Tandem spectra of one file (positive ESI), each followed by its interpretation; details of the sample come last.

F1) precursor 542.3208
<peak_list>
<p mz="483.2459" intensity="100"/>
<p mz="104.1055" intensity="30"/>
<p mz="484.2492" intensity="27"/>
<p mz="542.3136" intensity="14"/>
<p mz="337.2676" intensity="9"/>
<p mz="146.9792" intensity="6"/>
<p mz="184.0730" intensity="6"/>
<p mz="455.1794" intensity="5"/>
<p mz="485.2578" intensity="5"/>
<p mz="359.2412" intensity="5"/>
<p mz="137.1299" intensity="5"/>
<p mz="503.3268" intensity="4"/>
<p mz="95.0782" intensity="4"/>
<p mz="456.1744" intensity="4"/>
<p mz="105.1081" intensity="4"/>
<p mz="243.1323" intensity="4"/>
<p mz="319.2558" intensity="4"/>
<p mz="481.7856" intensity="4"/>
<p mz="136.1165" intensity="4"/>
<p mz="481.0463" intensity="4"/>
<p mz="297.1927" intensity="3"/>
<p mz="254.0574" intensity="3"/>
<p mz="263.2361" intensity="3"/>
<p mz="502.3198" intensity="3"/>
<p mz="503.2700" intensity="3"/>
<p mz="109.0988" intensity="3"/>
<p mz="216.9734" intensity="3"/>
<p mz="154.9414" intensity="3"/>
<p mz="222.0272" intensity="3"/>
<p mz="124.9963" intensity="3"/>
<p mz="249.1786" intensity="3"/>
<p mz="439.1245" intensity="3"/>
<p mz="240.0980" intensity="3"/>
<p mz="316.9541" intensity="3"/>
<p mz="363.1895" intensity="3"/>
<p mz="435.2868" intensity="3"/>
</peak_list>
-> C26H50NNaO7P+; most likely C26H50NO7P as [M+Na]+. No structure assigned. RT = 351 s

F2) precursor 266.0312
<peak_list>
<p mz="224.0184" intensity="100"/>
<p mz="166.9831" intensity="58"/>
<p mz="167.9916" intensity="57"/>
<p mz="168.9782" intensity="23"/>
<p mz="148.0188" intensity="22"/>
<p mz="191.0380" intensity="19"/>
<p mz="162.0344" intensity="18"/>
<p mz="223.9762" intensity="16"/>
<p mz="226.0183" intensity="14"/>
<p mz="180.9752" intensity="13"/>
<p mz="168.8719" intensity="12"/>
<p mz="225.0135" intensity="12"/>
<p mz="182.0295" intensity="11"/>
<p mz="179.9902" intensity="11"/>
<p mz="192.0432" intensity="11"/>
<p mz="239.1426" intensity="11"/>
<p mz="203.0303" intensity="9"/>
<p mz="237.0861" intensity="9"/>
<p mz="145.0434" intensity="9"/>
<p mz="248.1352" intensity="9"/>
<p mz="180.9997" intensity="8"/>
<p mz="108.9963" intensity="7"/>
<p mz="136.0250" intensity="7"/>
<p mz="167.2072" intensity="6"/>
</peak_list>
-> Ion formula probably C12H12NO2S2+. This spectrum alone may not be enough to confirm it. RT = 341 s

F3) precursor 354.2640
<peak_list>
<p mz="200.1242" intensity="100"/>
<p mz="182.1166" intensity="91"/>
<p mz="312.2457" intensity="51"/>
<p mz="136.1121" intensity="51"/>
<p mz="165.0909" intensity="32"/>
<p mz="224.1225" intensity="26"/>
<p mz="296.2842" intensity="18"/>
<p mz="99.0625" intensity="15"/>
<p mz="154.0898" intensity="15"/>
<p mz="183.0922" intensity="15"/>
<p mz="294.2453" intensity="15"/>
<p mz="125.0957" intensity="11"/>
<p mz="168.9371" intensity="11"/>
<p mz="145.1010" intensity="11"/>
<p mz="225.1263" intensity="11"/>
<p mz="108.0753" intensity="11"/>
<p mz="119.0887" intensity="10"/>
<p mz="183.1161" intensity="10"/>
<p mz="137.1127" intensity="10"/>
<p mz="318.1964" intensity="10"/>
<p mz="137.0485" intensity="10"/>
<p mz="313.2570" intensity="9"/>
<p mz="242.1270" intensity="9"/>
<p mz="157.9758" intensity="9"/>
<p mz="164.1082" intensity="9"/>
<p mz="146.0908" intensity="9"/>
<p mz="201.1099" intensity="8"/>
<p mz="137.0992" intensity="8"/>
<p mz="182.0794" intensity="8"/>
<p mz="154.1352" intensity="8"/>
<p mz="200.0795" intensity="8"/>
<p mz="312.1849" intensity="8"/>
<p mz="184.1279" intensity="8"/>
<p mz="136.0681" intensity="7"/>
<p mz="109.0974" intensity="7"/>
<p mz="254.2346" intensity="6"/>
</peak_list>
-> C20H36NO4+; most likely C20H35NO4 as [M+H]+. No structure assigned. Some main peaks are unassigned, so the spectrum may be mixed. RT = 368 s

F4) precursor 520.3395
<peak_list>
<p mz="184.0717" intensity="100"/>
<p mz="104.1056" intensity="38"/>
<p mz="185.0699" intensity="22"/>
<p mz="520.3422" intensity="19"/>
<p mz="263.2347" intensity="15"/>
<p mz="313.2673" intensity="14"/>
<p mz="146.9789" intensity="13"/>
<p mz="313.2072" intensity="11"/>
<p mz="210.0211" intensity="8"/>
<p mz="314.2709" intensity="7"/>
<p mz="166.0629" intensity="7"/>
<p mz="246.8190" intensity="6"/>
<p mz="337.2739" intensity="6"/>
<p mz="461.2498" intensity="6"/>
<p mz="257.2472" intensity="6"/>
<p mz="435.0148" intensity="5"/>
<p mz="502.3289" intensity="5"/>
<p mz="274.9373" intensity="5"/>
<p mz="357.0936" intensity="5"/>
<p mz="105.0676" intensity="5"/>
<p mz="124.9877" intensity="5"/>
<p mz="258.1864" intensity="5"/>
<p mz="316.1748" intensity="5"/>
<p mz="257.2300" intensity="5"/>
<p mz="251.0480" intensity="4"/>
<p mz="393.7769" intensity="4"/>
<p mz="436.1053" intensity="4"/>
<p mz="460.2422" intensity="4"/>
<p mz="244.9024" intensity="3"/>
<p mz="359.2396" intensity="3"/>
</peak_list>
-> Probably LPC 18:2, C26H50NO7P, as [M+H]+. RT = 355 s

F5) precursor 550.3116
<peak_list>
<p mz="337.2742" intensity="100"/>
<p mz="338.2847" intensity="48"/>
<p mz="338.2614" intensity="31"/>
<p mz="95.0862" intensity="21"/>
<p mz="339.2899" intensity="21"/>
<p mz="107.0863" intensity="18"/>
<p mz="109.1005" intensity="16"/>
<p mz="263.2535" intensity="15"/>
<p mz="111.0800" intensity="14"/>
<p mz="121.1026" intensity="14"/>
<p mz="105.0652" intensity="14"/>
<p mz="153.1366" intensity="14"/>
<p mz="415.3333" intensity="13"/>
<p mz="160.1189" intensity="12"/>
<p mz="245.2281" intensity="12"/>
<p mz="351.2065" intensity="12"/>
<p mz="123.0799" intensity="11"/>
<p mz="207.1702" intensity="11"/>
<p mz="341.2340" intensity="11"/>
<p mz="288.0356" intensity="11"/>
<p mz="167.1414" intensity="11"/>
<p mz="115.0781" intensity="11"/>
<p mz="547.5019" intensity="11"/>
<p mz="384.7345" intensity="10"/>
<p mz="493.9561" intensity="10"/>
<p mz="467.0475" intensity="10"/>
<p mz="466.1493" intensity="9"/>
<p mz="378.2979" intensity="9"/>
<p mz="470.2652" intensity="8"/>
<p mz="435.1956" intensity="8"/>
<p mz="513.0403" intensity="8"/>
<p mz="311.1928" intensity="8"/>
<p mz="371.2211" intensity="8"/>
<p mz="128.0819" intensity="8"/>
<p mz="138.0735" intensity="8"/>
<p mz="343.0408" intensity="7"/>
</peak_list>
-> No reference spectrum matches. No confident formula. By mass alone: 107.0863 C8H11+, 95.0862 C7H11+. RT = 354 s

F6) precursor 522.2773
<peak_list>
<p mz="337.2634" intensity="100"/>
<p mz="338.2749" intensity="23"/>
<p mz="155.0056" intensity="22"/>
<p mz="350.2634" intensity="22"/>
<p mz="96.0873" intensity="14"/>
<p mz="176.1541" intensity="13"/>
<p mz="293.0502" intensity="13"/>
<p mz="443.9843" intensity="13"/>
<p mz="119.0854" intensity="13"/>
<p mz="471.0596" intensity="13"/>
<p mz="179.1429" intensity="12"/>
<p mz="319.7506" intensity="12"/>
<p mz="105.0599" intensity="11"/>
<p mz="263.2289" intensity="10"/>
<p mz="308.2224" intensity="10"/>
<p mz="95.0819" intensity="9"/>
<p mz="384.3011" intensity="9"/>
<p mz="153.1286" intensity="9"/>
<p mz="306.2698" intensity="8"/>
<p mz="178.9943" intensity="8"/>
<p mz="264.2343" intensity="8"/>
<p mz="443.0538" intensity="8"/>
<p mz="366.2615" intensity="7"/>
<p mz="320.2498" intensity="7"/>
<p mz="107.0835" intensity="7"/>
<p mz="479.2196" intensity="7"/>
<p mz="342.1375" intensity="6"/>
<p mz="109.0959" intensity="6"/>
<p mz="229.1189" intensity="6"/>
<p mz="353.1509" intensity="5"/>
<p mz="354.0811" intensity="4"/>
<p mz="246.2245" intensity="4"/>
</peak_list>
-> Ion formula probably C24H45NO9P+. This scan alone may not settle the call. RT = 343 s

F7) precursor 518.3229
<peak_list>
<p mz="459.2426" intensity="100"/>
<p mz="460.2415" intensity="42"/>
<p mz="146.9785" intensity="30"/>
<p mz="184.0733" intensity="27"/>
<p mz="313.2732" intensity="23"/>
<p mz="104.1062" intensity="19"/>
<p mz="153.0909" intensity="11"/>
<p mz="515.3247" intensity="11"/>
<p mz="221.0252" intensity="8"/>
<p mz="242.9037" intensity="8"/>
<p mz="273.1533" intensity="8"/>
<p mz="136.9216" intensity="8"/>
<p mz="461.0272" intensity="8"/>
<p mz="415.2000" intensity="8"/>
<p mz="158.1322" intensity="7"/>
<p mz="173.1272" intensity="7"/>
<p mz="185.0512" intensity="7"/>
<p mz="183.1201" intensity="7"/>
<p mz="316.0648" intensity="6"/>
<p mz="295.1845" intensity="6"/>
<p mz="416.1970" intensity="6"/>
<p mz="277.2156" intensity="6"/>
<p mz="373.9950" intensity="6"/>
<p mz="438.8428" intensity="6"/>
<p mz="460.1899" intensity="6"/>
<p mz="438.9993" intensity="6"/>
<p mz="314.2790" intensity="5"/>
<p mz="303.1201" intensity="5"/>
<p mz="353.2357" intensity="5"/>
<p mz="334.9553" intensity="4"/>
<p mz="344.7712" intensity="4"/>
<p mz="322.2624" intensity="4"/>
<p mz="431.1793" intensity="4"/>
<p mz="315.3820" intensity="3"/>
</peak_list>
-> Ion formula probably C24H50NNaO7P+. This scan alone may not settle the call. RT = 362 s

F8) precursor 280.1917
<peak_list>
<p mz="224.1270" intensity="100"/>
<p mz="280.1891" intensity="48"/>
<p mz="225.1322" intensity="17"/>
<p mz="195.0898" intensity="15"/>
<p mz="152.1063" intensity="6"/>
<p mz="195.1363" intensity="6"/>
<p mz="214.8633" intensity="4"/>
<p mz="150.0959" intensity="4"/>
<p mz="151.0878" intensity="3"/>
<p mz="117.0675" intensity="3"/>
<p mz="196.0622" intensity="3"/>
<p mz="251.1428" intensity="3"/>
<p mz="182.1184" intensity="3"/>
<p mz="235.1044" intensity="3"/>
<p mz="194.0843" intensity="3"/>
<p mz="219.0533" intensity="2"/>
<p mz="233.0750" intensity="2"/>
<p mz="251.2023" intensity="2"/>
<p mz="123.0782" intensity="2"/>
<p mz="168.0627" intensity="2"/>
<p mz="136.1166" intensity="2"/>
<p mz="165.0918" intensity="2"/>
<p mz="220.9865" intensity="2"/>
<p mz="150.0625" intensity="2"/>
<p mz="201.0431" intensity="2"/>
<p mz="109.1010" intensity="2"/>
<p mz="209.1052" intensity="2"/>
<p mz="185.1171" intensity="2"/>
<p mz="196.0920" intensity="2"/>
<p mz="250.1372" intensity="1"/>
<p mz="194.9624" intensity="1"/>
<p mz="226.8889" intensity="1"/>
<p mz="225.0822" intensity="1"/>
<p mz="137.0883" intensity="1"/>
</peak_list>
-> C16H26NO3+; most likely C16H25NO3 as [M+H]+. No structure assigned. This scan alone may not settle the call. RT = 360 s.
Ranked candidates for C16H25NO3 [M+H]+: 13% Axomadol, COc1cccc(C2(O)CC(O)CCC2CN(C)C)c1; 87% other

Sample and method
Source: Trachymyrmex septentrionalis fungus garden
Mass spectrometer: maXis
Study design: Fungus gardens of the ant Trachymyrmex septentrionalis were extracted and profiled by LC-MS/MS for metabolomics. Samples are numbered fungus garden extracts with no explicit treatment groups, alongside methanol blanks and standard mixes.
Method: C18 UHPLC, maXis Q-TOF ESI
Extract: DCM:MeOH 2:1
Material: fungus garden
Title: 20180213 NSF FGA metadata MassIVE
Keywords: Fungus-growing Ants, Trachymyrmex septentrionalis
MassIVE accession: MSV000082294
